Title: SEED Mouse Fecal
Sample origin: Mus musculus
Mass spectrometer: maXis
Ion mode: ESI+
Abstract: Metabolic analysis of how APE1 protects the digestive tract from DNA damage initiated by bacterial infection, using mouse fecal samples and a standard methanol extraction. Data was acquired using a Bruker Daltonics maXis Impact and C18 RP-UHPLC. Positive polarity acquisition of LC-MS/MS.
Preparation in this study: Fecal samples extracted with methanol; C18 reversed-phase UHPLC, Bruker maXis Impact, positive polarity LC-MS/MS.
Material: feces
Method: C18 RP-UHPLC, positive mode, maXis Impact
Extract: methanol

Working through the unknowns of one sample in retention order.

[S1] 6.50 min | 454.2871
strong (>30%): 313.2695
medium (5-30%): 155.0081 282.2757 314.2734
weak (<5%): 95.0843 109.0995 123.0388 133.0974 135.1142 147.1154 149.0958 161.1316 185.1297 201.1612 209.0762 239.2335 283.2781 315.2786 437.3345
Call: Likely the lipid LPE 16:0 (C21H44NO7P, [M+H]+). This scan alone may not settle the call.
Annotated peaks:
313.2695 C19H37O3+
282.2757 C18H36NO+
95.0843 C7H11+

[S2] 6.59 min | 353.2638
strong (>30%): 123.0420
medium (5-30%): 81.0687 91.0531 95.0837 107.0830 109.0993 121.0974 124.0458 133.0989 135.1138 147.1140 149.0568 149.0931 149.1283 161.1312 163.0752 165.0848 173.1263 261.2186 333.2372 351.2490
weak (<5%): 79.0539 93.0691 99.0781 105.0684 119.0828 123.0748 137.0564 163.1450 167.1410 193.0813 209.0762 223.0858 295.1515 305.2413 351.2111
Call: Tentative composition C21H37O4+.
Annotated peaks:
261.2186 C18H29O+ loss of C3H8O3
167.1410 C11H19O+
163.0752 C10H11O2+
161.1312 C12H17+
123.0420 C7H7O2+
109.0993 C8H13+
105.0684 C8H9+
95.0837 C7H11+
93.0691 C7H9+
91.0531 C7H7+
81.0687 C6H9+
79.0539 C6H7+

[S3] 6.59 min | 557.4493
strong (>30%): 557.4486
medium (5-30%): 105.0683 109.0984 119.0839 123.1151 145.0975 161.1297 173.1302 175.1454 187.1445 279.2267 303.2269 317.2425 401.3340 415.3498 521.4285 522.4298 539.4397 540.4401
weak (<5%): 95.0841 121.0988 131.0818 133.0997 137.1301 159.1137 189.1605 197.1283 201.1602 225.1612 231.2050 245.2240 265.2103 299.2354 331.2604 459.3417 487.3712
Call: Tentative composition C36H61O4+. This scan alone may not settle the call.

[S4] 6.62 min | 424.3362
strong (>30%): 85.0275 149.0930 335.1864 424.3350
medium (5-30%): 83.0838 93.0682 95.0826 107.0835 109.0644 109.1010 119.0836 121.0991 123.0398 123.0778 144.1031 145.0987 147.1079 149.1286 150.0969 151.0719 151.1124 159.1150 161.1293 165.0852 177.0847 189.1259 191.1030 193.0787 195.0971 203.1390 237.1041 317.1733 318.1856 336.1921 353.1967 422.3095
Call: By mass alone: 151.1124 C10H15O+, 109.1010 C8H13+, 83.0838 C6H11+.

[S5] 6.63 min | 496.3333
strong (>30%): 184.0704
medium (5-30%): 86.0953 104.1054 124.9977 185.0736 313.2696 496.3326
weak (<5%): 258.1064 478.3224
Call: The ion is C24H51NO7P+.

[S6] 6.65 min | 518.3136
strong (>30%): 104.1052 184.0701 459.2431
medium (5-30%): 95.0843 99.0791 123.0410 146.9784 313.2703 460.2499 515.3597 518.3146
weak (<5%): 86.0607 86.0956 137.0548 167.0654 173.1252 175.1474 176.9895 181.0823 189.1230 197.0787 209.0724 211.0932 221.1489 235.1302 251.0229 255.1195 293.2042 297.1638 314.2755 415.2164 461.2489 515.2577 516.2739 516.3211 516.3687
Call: A weak lead: LPC 16:0, C24H50NO7P, [M+Na]+. This scan alone may not settle the call.
Annotated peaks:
518.3146 precursor
459.2431 C21H41NaO7P+ loss of C3H9N
313.2703 C19H37O3+
221.1489 C12H22NaO2+
123.0410 C5H8NaO2+
104.1052 C5H14NO+
99.0791 C6H11O+
86.0956 C5H12N+

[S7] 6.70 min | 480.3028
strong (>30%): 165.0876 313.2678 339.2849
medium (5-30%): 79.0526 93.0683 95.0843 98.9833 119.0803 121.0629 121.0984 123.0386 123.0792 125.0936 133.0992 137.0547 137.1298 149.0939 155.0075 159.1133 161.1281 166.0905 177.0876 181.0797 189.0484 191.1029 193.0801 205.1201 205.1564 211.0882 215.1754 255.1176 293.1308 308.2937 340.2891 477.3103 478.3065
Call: A weak lead: LPE 18:1, C23H46NO7P, [M+H]+.

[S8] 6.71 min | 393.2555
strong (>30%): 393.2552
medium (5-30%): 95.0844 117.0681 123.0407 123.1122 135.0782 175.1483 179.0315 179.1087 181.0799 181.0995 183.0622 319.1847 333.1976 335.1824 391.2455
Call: Tentative composition C21H38NaO5+. Another ion of the same compound would help confirm this.
Annotated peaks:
393.2552 precursor
335.1824 C17H28NaO5+ loss of C4H10
319.1847 C17H28NaO4+ loss of C4H10O
183.0622 C7H12NaO4+
175.1483 C13H19+
135.0782 C7H12NaO+
123.0407 C5H8NaO2+
